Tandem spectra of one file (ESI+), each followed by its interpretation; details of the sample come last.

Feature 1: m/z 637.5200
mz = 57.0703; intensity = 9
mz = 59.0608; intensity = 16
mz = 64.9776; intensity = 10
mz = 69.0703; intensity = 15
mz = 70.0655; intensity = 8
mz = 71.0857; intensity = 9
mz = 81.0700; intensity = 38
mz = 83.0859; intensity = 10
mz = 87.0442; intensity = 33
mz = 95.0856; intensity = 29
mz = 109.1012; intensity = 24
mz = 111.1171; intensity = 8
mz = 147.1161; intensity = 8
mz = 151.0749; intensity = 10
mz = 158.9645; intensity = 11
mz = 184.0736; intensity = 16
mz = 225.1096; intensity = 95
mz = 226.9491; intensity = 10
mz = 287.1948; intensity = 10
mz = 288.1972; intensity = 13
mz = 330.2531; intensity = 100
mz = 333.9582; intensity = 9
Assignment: Small ions: 147.1161 C11H15+, 111.1171 C8H15+, 109.1012 C8H13+, 95.0856 C7H11+, 87.0442 C4H7O2+, 83.0859 C6H11+, 81.0700 C6H9+, 71.0857 C5H11+, 70.0655 C4H8N+, 69.0703 C5H9+, 59.0608 C2H7N2+, 57.0703 C4H9+. RT = 7.7 min

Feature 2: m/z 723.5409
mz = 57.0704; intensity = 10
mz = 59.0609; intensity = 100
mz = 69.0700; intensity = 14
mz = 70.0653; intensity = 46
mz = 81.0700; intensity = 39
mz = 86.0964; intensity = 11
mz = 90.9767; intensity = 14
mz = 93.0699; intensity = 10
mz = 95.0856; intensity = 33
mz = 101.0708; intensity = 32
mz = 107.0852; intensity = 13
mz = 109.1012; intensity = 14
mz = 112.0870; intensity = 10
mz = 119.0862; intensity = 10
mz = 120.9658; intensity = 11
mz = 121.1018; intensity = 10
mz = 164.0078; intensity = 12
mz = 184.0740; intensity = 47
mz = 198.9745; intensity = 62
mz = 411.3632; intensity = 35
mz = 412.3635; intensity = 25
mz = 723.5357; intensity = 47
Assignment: Tentative composition C39H77N2NaO6P+. This ion alone may not settle the call. (p = 0.69). RT = 7.7 min.
Peak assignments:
- 57.0704 = C4H9+
- 59.0609 = C2H7N2+
- 69.0700 = C5H9+
- 70.0653 = C4H8N+
- 81.0700 = C6H9+
- 86.0964 = C5H12N+
- 93.0699 = C7H9+
- 95.0856 = C7H11+
- 101.0708 = C4H9N2O+
- 107.0852 = C8H11+
- 109.1012 = C8H13+
- 119.0862 = C9H11+
- 164.0078 = C2H8NNaO4P+
- 723.5357 = C39H77N2NaO6P+ (precursor)

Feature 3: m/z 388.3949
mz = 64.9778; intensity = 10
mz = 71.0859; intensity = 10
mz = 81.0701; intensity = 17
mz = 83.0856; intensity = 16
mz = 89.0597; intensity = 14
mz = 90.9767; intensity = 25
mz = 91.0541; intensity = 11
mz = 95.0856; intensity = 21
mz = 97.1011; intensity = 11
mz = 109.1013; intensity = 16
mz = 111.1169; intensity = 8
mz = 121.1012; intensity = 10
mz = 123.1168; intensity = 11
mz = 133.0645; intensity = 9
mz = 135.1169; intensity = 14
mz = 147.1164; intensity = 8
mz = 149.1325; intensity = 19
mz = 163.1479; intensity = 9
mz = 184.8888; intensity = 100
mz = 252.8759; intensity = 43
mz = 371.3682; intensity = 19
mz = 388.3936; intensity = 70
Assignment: Tentative composition C27H50N+. RT = 7.7 min

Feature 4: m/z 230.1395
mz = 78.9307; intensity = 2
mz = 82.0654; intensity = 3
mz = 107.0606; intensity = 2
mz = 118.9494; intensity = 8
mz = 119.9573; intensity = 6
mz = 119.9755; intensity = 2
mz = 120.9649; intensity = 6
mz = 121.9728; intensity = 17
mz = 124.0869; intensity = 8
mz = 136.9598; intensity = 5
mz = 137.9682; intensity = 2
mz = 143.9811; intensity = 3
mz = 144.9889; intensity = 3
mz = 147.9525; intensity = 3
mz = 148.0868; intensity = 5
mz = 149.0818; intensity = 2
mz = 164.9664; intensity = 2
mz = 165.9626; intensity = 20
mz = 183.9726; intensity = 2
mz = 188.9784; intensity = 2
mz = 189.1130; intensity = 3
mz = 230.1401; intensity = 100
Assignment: Tentative composition C12H16N5+. This spectrum alone may not be enough to confirm it. RT = 7.7 min

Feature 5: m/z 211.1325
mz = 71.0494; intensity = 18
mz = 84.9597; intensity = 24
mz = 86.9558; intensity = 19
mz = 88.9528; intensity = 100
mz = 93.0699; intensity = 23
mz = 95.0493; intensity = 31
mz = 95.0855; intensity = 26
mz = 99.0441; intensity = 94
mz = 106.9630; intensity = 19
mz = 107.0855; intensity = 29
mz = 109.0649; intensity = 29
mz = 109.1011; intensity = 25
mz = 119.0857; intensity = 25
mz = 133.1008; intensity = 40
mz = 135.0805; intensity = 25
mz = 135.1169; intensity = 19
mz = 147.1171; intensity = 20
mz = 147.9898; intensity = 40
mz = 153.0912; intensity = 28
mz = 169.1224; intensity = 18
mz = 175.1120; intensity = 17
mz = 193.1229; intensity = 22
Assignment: C12H19O3+; most likely C12H18O3 as [M+H]+. No structure assigned. (p = 0.89). RT = 7.9 min.
Peak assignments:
- 71.0494 = C4H7O+ (loss of C8H12O2)
- 93.0699 = C7H9+ (loss of C5H10O3)
- 95.0493 = C6H7O+ (loss of C6H12O2)
- 95.0855 = C7H11+ (loss of C5H8O3)
- 99.0441 = C5H7O2+ (loss of C7H12O)
- 107.0855 = C8H11+ (loss of C4H8O3)
- 109.0649 = C7H9O+ (loss of C5H10O2)
- 109.1011 = C8H13+ (loss of C4H6O3)
- 119.0857 = C9H11+ (loss of C3H8O3)
- 147.1171 = C11H15+ (loss of CH2O2 + H2O)
- 153.0912 = C9H13O2+ (loss of C3H6O)
- 169.1224 = C10H17O2+ (loss of C2H2O)
- 175.1120 = C12H15O+ (loss of 2 H2O)
- 193.1229 = C12H17O2+ (loss of H2O)
Chance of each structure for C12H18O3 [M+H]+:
- Jasmonic acid, CCC=CCC1C(=O)CCC1CC(=O)O 0.05
- 1-cyclohexylhexane-1,2,5-trione, CC(=O)CCC(=O)C(=O)C1CCCCC1 0.04
- none of these 0.91

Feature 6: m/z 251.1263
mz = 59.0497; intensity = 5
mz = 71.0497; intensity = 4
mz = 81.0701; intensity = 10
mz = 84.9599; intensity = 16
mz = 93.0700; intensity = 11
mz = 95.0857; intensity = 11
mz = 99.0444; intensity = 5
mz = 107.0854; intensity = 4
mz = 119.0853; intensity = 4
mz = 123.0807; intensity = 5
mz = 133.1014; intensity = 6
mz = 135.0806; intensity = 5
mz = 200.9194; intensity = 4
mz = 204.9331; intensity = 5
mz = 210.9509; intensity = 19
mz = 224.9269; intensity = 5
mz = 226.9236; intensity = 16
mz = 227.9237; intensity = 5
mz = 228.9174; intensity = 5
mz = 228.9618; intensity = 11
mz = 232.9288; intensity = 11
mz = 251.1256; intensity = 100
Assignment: Neutral losses: C5H8O4 to 119.0853. Small ions: 119.0853 C9H11+, 107.0854 C8H11+, 99.0444 C5H7O2+, 95.0857 C7H11+, 93.0700 C7H9+, 81.0701 C6H9+, 71.0497 C4H7O+, 59.0497 C3H7O+. RT = 7.9 min

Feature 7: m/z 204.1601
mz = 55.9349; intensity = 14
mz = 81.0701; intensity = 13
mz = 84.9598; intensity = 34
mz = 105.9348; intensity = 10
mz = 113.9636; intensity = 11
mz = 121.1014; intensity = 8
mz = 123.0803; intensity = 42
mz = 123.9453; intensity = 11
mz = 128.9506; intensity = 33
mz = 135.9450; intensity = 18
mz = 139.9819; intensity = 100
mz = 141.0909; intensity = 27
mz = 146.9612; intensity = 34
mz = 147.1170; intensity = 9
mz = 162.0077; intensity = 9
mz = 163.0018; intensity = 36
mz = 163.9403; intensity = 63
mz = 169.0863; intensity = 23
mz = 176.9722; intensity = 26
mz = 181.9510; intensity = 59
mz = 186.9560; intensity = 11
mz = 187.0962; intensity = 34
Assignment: Tentative composition C10H22NO3+. Some main peaks are unassigned, so the spectrum may be mixed. RT = 8.1 min

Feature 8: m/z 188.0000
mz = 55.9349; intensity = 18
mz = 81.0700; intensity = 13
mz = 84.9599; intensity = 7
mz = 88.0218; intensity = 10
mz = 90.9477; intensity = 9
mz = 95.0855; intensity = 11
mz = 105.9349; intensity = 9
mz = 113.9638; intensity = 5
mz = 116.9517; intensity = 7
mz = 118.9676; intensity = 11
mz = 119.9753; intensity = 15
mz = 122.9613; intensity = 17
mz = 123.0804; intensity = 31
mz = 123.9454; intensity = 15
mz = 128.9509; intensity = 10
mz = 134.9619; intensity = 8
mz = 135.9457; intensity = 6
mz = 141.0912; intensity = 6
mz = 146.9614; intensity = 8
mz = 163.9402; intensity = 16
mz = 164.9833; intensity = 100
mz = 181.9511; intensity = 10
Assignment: Likely inorganic or metal-containing ion. (p = 0.80). RT = 8.1 min

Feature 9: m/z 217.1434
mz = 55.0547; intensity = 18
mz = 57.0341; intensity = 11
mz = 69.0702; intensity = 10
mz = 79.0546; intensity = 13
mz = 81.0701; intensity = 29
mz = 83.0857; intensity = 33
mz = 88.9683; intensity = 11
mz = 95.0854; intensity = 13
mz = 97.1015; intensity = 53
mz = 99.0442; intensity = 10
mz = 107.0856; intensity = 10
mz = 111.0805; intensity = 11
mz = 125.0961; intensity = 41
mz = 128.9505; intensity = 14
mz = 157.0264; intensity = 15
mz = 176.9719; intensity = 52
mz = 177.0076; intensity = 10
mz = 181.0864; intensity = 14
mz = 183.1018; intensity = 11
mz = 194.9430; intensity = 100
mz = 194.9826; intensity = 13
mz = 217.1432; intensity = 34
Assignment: C11H21O4+; most likely C11H20O4 as [M+H]+. No structure assigned. (p = 0.78). RT = 8.1 min.
Peak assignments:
- 55.0547 = C4H7+ (loss of C7H14O4)
- 57.0341 = C3H5O+ (loss of C8H16O3)
- 69.0702 = C5H9+ (loss of C6H12O4)
- 79.0546 = C6H7+ (loss of C5H14O4)
- 81.0701 = C6H9+ (loss of C5H12O4)
- 83.0857 = C6H11+ (loss of C5H10O4)
- 95.0854 = C7H11+ (loss of C4H10O4)
- 97.1015 = C7H13+ (loss of C4H8O4)
- 99.0442 = C5H7O2+ (loss of C6H14O2)
- 107.0856 = C8H11+ (loss of C3H10O4)
- 111.0805 = C7H11O+ (loss of C4H10O3)
- 183.1018 = C10H15O3+ (loss of CH6O)
- 217.1432 = C11H21O4+ (precursor)
Chance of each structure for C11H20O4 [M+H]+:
- Dimethyl azelate, COC(=O)CCCCCCCC(=O)OC 0.17
- azelaic acid monoethyl ester, CCOC(=O)CCCCCCCC(=O)O 0.17
- none of these 0.66

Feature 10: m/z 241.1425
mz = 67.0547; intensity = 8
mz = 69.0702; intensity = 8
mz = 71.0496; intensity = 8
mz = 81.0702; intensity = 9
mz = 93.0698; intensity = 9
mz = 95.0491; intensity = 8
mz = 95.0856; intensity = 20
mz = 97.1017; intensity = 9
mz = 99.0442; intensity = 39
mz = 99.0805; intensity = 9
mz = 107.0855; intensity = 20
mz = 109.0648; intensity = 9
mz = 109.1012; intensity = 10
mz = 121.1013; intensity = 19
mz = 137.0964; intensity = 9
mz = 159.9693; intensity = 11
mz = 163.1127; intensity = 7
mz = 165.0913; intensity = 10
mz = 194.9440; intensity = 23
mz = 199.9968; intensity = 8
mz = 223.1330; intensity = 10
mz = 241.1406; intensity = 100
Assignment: Neutral losses: H2O to 223.1330, C5H8O4 to 109.1012, C6H10O4 to 95.0856. Small ions: 163.1127 C11H15O+, 137.0964 C9H13O+, 109.1012 C8H13+, 107.0855 C8H11+, 97.1017 C7H13+, 95.0856 C7H11+, 93.0698 C7H9+, 81.0702 C6H9+, 71.0496 C4H7O+, 69.0702 C5H9+, 67.0547 C5H7+. RT = 8.1 min

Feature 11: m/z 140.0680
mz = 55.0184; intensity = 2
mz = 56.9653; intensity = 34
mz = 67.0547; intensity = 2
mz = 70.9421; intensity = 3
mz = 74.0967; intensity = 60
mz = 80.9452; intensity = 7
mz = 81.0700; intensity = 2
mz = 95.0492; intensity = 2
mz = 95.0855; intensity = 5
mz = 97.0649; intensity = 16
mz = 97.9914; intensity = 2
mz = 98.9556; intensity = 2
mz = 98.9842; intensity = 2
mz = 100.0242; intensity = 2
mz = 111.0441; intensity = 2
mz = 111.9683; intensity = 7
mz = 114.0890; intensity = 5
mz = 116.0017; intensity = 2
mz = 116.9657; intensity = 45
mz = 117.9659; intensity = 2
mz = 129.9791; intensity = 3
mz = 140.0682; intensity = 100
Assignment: Tentative composition C5H11NNaO2+. This spectrum alone may not be enough to confirm it. Some main peaks are unassigned, so the spectrum may be mixed. RT = 8.2 min

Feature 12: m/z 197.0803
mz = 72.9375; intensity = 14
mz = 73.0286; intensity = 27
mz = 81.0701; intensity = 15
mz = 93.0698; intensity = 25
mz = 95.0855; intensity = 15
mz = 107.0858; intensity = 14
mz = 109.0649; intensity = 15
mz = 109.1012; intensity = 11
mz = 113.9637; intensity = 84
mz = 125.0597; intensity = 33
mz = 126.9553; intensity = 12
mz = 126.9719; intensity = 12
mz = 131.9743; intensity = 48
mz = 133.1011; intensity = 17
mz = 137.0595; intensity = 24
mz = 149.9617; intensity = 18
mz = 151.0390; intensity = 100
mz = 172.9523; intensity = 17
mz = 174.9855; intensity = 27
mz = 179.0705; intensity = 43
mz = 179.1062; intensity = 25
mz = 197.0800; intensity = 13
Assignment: Tentative composition C10H13O4+. (p = 0.62). RT = 8.2 min.
Peak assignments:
- 73.0286 = C3H5O2+ (loss of C7H8O2)
- 81.0701 = C6H9+ (loss of C4H4O4)
- 93.0698 = C7H9+ (loss of C3H4O4)
- 95.0855 = C7H11+ (loss of C3H2O4)
- 107.0858 = C8H11+ (loss of C2H2O4)
- 109.0649 = C7H9O+ (loss of C3H4O3)
- 109.1012 = C8H13+ (loss of C2O4)
- 125.0597 = C7H9O2+ (loss of C3H4O2)
- 137.0595 = C8H9O2+ (loss of C2H4O2)
- 151.0390 = C8H7O3+ (loss of C2H6O)
- 179.0705 = C10H11O3+ (loss of H2O)
- 197.0800 = C10H13O4+ (precursor)

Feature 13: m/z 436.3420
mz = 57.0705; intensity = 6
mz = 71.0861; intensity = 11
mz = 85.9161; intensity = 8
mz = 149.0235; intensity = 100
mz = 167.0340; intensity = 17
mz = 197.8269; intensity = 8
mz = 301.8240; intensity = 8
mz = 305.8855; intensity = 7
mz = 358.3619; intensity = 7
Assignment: C26H46NO4+; most likely C26H42O4 as [M+NH4]+. No structure assigned. Likely class: Benzene and substituted derivatives. (p = 0.91). RT = 8.2 min.
Peak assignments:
- 57.0705 = C4H9+
- 71.0861 = C5H11+
- 149.0235 = C8H5O3+
- 167.0340 = C8H7O4+
Chance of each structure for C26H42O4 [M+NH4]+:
- Dinonyl phthalate, CCCCCCCCCOC(=O)c1ccccc1C(=O)OCCCCCCCCC 0.11
- Octyl decyl phthalate, CCCCCCCCCCOC(=O)c1ccccc1C(=O)OCCCCCCCC 0.05
- 1-O-heptyl 2-O-undecyl benzene-1,2-dicarboxylate, CCCCCCCCCCCOC(=O)c1ccccc1C(=O)OCCCCCCC 0.04
- bis(2-ethylheptyl) benzene-1,2-dicarboxylate, CCCCCC(CC)COC(=O)c1ccccc1C(=O)OCC(CC)CCCCC 0.03
- none of these 0.77

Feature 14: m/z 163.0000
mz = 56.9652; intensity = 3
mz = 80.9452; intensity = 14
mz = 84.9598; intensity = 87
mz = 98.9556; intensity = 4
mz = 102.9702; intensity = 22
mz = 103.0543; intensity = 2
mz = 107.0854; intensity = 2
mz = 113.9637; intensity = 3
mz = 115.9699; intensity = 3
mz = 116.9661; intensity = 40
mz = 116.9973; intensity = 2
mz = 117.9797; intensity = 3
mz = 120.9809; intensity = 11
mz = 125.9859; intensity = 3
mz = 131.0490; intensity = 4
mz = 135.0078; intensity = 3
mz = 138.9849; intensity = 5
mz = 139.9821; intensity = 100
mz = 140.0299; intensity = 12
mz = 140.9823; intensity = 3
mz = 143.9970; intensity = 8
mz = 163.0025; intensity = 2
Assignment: Likely inorganic or metal-containing ion. (p = 0.80). RT = 8.2 min

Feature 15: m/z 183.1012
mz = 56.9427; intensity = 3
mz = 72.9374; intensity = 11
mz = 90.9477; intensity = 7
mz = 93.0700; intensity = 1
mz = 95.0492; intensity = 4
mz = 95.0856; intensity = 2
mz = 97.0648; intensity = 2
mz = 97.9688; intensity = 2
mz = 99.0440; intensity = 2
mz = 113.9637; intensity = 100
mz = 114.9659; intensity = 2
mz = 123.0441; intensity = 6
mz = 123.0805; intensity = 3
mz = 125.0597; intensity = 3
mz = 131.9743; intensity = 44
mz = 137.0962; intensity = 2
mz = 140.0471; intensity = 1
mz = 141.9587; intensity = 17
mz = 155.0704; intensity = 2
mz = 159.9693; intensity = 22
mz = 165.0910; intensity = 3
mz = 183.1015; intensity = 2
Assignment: Likely inorganic or metal-containing ion. (p = 0.80). RT = 8.3 min

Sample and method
Sample origin: Homo sapiens
MS platform: Q Exactive
Clinical group: healthy
Extract: ethanol-water (9:1)
Method: C18 positive ESI, Q Exactive
Material: feces
Project: Amerindians UrbanizationGradient
Accession: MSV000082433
